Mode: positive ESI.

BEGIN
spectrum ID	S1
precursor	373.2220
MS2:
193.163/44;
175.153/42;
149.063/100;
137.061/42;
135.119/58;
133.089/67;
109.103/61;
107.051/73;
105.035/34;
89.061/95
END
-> The ion is C19H33O7+. This scan alone may not settle the call. Some main peaks are unassigned, so the spectrum may be mixed. Eluted at 3.6 min.

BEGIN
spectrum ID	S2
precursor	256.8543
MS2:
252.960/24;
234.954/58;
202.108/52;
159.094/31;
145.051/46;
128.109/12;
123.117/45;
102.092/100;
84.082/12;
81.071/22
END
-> No annotation. Eluted at 2.7 min.

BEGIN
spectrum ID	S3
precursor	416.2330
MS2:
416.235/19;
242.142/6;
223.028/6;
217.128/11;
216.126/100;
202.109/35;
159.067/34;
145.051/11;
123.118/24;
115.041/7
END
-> Likely formula C20H33NO8 ([M+H]+, ion C20H34NO8+). Eluted at 2.9 min.

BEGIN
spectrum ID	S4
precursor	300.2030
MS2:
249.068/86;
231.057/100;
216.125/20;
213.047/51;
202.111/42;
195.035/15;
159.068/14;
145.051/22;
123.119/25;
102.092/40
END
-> By mass alone: 123.119 C9H15+. Eluted at 2.9 min.

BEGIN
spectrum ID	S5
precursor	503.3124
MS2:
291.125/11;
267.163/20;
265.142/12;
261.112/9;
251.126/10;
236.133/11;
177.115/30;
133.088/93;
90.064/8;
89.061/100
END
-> The ion is C22H47O12+. This scan alone may not settle the call. Some main peaks are unassigned, so the spectrum may be mixed. Eluted at 3.2 min.

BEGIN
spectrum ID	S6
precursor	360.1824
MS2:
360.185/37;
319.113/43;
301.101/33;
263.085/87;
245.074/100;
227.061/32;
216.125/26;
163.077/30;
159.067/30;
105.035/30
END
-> Unknown. Eluted at 3.4 min.

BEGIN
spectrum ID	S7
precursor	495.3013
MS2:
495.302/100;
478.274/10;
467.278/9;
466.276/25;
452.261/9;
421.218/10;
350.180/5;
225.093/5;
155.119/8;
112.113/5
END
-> Mass differences fit NH3 to 478.274. Likely formula C28H38N4O4 ([M+H]+, ion C28H39N4O4+). Likely class: Macrolactams. Confidence 0.77. Eluted at 2.7 min.
Chance of each structure for C28H38N4O4 [M+H]+: O=C1CC2NCCCNCCCCN(CCCN1)C(=O)CCc1ccc(O)c(c1)Oc1ccc2cc1 (in silico), p=0.17; not listed, p=0.83

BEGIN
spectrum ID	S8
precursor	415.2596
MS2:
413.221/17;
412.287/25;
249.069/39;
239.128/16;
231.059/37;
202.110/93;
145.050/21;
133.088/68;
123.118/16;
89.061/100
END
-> By mass alone: 123.118 C9H15+, 89.061 C4H9O2+. Eluted at 3.0 min.

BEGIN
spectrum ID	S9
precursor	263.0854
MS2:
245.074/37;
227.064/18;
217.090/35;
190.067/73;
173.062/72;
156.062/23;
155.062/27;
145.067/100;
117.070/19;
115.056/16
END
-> Mass differences fit H2O to 245.074, 2 H2O to 227.064. By mass alone: 117.070 C9H9+. Candidate ion formulas, none certain: C13H15N2O2S+ 0.70; C13H12FN2O3+ 0.23. Top candidate: [M+H]+ of C13H14N2O2S. Eluted at 3.5 min.

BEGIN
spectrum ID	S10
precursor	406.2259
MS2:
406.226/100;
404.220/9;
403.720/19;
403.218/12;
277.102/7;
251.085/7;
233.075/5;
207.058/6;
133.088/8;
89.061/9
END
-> By mass alone: 89.061 C4H9O2+. Eluted at 3.6 min.

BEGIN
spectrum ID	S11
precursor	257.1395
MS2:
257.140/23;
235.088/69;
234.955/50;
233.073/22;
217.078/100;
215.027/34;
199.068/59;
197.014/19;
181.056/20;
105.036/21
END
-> Unknown. Eluted at 3.0 min.

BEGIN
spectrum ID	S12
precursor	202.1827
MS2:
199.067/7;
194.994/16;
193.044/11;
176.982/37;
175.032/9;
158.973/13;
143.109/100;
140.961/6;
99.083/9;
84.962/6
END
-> Mass differences fit C3H9N to 143.109. The ion is C11H24NO2+. This scan alone may not settle the call. Some main peaks are unassigned, so the spectrum may be mixed. Eluted at 3.0 min.

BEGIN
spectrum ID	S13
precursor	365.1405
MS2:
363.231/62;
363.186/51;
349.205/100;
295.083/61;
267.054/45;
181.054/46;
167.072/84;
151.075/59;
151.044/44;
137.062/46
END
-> No confident match or formula. Eluted at 3.4 min.

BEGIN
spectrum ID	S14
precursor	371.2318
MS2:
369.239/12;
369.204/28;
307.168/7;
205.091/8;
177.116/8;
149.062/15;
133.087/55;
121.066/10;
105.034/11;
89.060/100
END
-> Tentatively Octaethylene glycol, OCCOCCOCCOCCOCCOCCOCCOCCO (C16H34O9, [M+H]+). This scan alone may not settle the call. Confidence 0.62. Eluted at 2.8 min.
Chance of each structure for C16H34O9 [M+H]+: Octaethylene glycol, OCCOCCOCCOCCOCCOCCOCCOCCO, p=0.62; not listed, p=0.38

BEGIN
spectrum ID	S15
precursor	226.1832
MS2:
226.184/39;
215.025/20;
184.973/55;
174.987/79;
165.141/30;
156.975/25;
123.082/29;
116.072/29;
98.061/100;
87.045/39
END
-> The ion is C13H24NO2+. This scan alone may not settle the call. Eluted at 3.2 min.

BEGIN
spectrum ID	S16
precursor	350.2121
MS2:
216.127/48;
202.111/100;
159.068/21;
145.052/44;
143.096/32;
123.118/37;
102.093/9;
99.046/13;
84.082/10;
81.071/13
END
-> Best ion formula, uncertain: C18H28N3O4+. This spectrum alone may not be enough to confirm it. Confidence 0.57. Eluted at 3.2 min.

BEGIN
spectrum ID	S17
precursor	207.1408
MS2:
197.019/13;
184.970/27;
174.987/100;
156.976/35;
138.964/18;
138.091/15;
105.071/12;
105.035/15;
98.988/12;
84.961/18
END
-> Best ion formula, uncertain: C13H19O2+. Some main peaks are unassigned, so the spectrum may be mixed. Eluted at 2.8 min.

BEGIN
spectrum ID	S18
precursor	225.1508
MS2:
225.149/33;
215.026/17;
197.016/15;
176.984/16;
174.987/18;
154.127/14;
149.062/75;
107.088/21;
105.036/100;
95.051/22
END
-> Best ion formula, uncertain: C13H21O3+. This scan alone may not settle the call. Some main peaks are unassigned, so the spectrum may be mixed. Eluted at 3.7 min.

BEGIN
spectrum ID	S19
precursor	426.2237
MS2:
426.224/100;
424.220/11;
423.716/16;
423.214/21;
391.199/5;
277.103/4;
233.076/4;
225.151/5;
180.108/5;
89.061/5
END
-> Best ion formula, uncertain: C18H34NO10+. The selected precursor is its M+2 isotope peak. Eluted at 3.6 min.

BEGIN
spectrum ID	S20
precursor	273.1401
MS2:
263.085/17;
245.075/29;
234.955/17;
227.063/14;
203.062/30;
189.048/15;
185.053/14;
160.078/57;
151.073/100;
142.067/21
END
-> Reads as calcium adduct ion (CaC12H25O4+). Confidence 0.55. Eluted at 3.4 min.

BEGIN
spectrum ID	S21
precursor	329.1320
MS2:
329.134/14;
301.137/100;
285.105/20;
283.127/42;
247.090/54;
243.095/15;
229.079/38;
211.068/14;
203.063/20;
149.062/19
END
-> Mass differences fit CO to 301.137, CH2O2 to 283.127. Candidate ion formulas, none certain: C18H21N2O2S+ 0.62; C18H18FN2O3+ 0.38. Top candidate: [M+H]+ of C18H20N2O2S. Eluted at 3.4 min.

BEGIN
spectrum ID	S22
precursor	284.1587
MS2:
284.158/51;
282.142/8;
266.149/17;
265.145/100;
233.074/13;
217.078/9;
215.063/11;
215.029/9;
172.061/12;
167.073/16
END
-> Candidate ion formulas, none certain: C13H22N3O4+ 0.51. Top candidate: [M+H]+ of C13H21N3O4. Eluted at 2.8 min.

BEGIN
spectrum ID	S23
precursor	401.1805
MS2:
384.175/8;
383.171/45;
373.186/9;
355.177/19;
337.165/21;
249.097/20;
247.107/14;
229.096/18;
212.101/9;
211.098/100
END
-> Mass differences fit H2O to 383.171, CH2O2 to 355.177, CH2O2 + H2O to 337.165. Candidate ion formulas, none certain: C20H25N4O5+ 0.14. Eluted at 3.5 min.

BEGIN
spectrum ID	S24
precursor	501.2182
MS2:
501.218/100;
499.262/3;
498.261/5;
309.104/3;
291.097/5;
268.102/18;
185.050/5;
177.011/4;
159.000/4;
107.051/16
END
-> Reads as calcium adduct ion (CaC18H39NO12+). Confidence 0.57. Eluted at 3.6 min.

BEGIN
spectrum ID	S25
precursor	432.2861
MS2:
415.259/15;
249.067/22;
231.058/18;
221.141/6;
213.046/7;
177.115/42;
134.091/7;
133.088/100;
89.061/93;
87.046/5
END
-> Mass differences fit NH3 to 415.259. Best ion formula, uncertain: C18H42NO10+. This scan alone may not settle the call. Confidence 0.79. Eluted at 3.0 min.

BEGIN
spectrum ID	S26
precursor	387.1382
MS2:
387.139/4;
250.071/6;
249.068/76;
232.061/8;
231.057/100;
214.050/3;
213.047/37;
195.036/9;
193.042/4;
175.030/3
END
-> Likely metal adduct ion. Confidence 0.60. Eluted at 3.0 min.

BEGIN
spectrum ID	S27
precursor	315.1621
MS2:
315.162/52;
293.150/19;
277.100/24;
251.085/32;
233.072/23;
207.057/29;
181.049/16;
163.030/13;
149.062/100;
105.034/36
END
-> Best ion formula, uncertain: C19H23O4+. Some main peaks are unassigned, so the spectrum may be mixed. Eluted at 3.4 min.

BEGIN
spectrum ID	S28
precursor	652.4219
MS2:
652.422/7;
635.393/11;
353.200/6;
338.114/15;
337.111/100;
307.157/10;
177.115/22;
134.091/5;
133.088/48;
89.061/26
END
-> Mass differences fit NH3 to 635.393. By mass alone: 89.061 C4H9O2+. Eluted at 3.5 min.

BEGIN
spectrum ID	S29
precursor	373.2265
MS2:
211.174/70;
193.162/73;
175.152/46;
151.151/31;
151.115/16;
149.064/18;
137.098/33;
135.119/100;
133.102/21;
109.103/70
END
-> Mass differences fit C6H10O5 to 211.174, C6H12O6 to 193.162. Best ion formula, uncertain: C19H33O7+. This scan alone may not settle the call. Some main peaks are unassigned, so the spectrum may be mixed. Eluted at 3.6 min.

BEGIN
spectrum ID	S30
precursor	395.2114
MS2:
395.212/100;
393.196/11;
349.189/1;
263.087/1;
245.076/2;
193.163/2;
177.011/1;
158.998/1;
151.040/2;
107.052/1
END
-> Unknown. Eluted at 3.6 min.

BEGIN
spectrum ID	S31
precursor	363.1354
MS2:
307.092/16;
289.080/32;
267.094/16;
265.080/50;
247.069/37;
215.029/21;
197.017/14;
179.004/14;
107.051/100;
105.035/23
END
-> Candidate ion formulas, none certain: C18H23N2O4S+ 0.10. Eluted at 3.7 min.

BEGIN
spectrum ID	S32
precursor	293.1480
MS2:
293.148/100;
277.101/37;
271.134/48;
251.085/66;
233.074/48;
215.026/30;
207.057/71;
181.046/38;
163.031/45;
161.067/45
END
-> Best ion formula, uncertain: C13H22N2NaO4+. This scan alone may not settle the call. Some main peaks are unassigned, so the spectrum may be mixed. Eluted at 3.3 min.

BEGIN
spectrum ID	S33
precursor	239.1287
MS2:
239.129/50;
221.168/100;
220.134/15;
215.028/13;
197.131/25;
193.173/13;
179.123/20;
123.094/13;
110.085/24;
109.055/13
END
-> Best ion formula, uncertain: C13H19O4+. This scan alone may not settle the call. Some main peaks are unassigned, so the spectrum may be mixed. Eluted at 2.9 min.

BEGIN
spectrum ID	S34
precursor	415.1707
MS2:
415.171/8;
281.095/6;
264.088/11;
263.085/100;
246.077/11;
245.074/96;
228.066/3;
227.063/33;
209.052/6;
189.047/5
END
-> Candidate ion formulas, none certain: C22H27N2O4S+ 0.19. Eluted at 3.5 min.

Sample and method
Species: Homo sapiens
Mass spectrometer: impact
Study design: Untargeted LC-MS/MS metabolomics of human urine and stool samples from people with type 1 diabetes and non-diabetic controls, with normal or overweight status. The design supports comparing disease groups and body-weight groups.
This injection: method: C18 RP-UHPLC, positive mode, Bruker Maxis Impact; material: Urine
Title: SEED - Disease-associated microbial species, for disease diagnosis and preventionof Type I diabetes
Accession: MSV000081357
